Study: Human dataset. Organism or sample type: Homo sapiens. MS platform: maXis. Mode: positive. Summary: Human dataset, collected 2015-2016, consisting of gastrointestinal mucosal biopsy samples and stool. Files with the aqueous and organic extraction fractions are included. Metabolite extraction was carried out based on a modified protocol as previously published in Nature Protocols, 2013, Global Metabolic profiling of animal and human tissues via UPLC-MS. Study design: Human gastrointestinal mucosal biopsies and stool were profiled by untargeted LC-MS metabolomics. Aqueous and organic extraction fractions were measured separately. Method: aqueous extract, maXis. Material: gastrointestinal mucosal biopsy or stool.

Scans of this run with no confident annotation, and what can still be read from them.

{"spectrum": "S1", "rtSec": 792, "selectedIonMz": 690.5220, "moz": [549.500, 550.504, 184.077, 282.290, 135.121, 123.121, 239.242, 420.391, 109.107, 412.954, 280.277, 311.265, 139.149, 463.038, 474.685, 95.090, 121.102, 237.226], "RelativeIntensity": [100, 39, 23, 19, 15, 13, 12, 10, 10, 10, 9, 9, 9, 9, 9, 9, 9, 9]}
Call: Losses from the precursor: C2H8NO4P to 549.500. By mass alone: 139.149 C10H19+, 121.102 C9H13+. Formula: undetermined. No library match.

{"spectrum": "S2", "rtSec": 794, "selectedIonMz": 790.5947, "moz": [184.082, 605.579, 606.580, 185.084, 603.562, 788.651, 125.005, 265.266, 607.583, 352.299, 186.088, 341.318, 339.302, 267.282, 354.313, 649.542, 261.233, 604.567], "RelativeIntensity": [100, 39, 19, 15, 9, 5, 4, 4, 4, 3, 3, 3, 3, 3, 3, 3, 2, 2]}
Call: Likely the lipid PS O-37:1 (C43H84NO9P, [M+H]+).
Peak formulas, by exact mass: m/z 184.082 C5H14NO6+; m/z 606.580 C39H76NO3+

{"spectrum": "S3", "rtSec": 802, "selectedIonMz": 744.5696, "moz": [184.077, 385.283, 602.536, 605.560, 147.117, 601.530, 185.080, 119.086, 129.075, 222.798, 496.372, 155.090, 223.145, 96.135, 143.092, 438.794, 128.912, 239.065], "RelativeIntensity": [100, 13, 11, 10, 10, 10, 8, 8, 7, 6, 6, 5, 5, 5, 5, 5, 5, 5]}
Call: By mass alone: 147.117 C11H15+, 119.086 C9H11+. Formula: undetermined. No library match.

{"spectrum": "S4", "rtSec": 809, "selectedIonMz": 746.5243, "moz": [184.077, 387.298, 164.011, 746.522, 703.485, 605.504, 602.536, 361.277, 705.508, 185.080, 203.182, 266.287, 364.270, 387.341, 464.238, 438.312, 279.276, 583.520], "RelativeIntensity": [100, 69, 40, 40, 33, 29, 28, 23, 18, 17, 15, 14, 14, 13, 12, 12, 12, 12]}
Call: Losses from the precursor: C2H8NO4P to 605.504. Formula: undetermined. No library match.

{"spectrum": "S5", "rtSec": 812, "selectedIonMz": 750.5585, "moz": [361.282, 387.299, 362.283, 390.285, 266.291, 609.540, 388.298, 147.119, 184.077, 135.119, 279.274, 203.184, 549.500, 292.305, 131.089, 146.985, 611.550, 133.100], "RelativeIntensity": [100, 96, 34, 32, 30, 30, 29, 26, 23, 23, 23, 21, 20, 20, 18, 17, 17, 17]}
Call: Losses from the precursor: C2H8NO4P to 609.540. Formula: undetermined. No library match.

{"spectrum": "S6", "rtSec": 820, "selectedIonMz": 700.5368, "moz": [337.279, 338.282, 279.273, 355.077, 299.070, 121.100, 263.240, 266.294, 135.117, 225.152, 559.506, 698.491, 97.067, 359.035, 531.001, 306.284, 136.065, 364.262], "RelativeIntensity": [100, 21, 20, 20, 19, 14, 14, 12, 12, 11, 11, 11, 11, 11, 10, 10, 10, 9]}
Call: By mass alone: 135.117 C10H15+. Formula: undetermined. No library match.

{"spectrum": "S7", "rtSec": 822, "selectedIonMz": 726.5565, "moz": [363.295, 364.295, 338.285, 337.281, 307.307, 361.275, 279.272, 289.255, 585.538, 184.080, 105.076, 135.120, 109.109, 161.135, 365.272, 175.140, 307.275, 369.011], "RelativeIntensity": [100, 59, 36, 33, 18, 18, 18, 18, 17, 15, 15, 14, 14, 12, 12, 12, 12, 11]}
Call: Losses from the precursor: C2H8NO4P to 585.538. Formula: undetermined. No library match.

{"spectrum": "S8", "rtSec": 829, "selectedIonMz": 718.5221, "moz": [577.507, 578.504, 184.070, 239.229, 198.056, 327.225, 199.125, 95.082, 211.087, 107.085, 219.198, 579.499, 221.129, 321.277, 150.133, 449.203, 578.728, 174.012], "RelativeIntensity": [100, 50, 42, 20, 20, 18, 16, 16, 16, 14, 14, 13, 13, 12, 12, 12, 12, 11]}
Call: Losses from the precursor: C2H8NO4P to 577.507. By mass alone: 107.085 C8H11+. Formula: undetermined. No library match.
